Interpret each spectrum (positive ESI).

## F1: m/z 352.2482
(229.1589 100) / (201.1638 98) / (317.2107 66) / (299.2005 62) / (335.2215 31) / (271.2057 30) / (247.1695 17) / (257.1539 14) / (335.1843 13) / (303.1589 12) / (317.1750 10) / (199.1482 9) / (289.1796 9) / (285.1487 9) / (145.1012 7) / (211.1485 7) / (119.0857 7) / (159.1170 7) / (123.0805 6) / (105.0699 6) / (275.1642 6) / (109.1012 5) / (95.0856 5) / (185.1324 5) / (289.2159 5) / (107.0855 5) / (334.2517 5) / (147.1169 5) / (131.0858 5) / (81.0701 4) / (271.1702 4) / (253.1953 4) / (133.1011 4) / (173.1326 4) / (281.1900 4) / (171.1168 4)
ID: C20H34NO4+; most likely C20H30O4 as [M+NH4]+. No structure assigned. Retention 542 s.

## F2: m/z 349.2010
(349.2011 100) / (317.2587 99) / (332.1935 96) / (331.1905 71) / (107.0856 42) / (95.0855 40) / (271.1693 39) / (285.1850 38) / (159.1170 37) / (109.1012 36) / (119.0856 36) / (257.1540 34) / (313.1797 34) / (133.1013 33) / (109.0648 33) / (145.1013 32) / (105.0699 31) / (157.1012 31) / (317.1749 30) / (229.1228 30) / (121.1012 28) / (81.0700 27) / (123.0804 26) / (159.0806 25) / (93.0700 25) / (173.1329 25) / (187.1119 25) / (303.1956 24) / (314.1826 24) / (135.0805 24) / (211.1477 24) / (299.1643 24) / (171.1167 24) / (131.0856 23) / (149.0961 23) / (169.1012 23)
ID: C20H29O5+; most likely C20H28O5 as [M+H]+. No structure assigned. Retention 543 s.

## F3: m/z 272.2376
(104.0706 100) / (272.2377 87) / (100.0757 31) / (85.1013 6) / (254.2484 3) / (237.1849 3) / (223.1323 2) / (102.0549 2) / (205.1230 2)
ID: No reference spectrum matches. Formula: undetermined. Small ions: 85.1013 C6H13+. Retention 545 s.

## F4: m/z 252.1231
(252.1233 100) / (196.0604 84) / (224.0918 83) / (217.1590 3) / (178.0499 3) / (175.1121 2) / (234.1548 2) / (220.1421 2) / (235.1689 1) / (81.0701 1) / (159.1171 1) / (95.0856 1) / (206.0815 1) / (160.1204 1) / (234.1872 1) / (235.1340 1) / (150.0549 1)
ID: [M+H]+ of C13H17NO4, probably CCOC(=O)c1cc(C(=O)OCC)c(C)nc1C. Class: Pyridines and derivatives. Retention 547 s.
Chance of each structure for C13H17NO4 [M+H]+: CCOC(=O)c1cc(C(=O)OCC)c(C)nc1C: 0.73 | diethyl 2-ethylpyridine-3,5-dicarboxylate, CCOC(=O)c1cnc(CC)c(C(=O)OCC)c1: 0.08 | none of these: 0.19

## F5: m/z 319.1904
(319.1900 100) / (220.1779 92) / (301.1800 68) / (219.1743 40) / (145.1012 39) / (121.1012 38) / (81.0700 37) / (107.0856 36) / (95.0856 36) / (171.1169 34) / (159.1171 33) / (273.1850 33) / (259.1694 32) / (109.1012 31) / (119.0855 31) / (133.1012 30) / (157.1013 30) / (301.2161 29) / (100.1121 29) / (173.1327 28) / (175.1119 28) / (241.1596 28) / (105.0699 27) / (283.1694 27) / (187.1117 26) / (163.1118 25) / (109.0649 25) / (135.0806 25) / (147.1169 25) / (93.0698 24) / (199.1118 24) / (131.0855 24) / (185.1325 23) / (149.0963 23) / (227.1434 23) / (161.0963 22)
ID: Assigned ions: 301.1800 C19H25O3+, 219.1743 C15H23O+, 145.1012 C11H13+, 121.1012 C9H13+. Ion formula C19H27O4+; adduct and structure open. Retention 547 s.

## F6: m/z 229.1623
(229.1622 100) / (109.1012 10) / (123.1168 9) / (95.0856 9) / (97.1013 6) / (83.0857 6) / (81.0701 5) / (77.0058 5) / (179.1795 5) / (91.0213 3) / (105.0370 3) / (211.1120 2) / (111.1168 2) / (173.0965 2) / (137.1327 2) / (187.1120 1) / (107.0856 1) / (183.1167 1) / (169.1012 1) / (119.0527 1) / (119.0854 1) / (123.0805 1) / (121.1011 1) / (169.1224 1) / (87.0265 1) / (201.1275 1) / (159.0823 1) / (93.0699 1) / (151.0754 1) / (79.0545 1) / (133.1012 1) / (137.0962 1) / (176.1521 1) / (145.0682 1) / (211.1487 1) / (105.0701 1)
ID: C13H25OS+; most likely C13H24OS as [M+H]+. No structure assigned. Retention 548 s.

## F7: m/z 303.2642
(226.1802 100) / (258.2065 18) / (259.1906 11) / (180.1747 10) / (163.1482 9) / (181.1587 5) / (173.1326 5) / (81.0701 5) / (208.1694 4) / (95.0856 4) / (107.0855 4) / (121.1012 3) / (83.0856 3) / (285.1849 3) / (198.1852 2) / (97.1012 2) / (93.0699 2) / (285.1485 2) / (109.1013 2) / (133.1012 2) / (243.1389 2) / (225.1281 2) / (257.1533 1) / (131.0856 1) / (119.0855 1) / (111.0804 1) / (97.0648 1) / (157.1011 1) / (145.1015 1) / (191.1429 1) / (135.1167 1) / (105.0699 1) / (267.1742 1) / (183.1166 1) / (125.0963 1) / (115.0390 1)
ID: Tentative composition C16H35N2O3+. Retention 551 s.

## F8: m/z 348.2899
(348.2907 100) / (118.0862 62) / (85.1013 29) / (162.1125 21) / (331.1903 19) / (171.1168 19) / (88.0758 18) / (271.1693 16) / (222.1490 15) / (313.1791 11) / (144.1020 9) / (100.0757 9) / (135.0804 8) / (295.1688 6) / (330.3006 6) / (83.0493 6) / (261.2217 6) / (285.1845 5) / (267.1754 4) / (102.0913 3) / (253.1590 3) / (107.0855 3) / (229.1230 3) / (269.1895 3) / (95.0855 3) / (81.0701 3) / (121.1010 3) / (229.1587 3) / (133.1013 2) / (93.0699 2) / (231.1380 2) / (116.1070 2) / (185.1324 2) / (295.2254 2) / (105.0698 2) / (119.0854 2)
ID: Tentative composition C22H38NO2+. Retention 554 s.

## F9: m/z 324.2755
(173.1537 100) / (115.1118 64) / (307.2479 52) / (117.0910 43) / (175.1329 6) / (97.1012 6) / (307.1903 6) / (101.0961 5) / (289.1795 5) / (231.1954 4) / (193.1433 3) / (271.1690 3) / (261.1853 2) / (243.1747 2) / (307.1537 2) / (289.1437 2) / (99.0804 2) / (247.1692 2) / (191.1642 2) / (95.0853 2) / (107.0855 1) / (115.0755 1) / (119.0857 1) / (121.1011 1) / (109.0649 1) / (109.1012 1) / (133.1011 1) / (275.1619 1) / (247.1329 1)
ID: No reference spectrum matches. Formula: undetermined. Neutral losses: NH3 to 307.2479. Small ions: 117.0910 C6H13O2+, 115.1118 C7H15O+, 101.0961 C6H13O+, 97.1012 C7H13+. Retention 554 s.

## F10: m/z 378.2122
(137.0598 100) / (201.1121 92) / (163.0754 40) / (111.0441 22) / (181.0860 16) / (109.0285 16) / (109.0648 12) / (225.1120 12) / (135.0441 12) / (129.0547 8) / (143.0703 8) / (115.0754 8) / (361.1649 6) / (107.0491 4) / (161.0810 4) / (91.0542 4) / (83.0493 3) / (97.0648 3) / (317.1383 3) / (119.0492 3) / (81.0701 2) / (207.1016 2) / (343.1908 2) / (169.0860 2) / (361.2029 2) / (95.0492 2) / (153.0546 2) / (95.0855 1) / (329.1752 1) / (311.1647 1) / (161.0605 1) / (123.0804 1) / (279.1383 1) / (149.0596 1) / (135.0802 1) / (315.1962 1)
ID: C17H32NO8+; most likely C17H28O8 as [M+NH4]+. No structure assigned. This scan alone may not settle the call. Retention 557 s.

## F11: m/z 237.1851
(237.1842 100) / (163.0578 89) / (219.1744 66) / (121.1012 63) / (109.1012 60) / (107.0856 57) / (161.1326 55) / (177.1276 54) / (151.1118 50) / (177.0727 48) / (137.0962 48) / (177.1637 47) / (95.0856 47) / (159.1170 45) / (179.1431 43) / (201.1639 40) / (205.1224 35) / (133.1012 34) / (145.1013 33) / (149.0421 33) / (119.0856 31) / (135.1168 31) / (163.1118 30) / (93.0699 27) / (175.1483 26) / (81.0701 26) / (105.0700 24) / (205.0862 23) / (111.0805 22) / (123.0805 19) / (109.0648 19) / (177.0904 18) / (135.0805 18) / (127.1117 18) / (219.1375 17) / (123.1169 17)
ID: Main product ions: 219.1744 C15H23O+, 121.1012 C9H13+. C15H25O2+; most likely C15H24O2 as [M+H]+. No structure assigned. Retention 560 s.

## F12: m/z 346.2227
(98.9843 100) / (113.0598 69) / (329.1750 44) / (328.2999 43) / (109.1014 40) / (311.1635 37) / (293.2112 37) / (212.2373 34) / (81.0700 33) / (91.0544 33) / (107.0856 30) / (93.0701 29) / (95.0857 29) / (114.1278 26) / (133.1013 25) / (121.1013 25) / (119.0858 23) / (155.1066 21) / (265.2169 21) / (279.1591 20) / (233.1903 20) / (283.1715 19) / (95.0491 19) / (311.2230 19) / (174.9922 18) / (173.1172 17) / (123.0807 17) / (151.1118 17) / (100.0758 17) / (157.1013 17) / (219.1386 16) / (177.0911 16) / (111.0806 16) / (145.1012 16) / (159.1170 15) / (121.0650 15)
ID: Ion formula C17H32NO6+; adduct and structure open. This scan alone may not settle the call. Retention 563 s.

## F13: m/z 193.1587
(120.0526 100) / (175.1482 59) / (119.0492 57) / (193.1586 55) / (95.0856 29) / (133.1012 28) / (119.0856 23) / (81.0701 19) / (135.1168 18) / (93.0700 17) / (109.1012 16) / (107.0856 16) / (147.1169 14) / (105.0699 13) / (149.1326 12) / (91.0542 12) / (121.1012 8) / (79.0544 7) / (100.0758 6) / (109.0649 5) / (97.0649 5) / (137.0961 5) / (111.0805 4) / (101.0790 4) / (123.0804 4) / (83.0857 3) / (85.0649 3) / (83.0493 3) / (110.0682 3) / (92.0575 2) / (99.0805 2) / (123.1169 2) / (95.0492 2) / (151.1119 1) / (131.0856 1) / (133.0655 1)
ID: Ion formula C13H21O+; adduct and structure open. May be an in-source fragment. Retention 564 s.

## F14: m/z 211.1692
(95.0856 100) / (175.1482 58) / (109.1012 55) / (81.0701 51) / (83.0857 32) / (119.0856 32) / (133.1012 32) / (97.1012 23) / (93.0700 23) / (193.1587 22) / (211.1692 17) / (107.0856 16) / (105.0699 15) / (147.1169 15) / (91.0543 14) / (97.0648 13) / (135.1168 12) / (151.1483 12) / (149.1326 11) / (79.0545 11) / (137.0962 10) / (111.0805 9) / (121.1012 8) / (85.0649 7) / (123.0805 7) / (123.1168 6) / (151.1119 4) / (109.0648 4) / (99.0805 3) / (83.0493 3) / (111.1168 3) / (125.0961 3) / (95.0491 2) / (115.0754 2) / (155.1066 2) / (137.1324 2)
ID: Assigned ions: 175.1482 C13H19+, 133.1012 C10H13+, 109.1012 C8H13+, 95.0856 C7H11+, 83.0857 C6H11+, 81.0701 C6H9+. Likely the lipid FA 13:1;O (C13H24O3, [M+H-H2O]+). Retention 565 s.

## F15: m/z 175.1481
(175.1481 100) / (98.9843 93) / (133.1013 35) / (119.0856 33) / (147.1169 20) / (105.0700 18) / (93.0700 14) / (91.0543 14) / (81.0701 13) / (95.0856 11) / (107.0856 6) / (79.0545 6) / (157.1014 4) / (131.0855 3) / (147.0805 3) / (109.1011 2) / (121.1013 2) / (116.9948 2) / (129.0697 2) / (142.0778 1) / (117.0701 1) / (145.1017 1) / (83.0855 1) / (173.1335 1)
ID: Ion formula C13H19+; adduct and structure open. May be an in-source fragment. Retention 565 s.

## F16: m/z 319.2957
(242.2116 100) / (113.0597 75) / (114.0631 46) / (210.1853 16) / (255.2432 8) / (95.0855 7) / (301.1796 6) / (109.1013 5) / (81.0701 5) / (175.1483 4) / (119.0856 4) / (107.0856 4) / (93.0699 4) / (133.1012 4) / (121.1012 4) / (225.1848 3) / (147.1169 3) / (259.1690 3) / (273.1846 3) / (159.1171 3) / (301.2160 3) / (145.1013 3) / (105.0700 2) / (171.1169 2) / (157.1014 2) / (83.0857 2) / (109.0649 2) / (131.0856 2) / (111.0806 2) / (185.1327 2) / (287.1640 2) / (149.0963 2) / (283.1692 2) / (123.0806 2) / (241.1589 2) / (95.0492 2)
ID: Tentative composition C17H39N2O3+. Another ion of the same compound would help confirm this. Retention 566 s.

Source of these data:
Source given for the study: environmental samples
Acquired on: Q Exactive
Study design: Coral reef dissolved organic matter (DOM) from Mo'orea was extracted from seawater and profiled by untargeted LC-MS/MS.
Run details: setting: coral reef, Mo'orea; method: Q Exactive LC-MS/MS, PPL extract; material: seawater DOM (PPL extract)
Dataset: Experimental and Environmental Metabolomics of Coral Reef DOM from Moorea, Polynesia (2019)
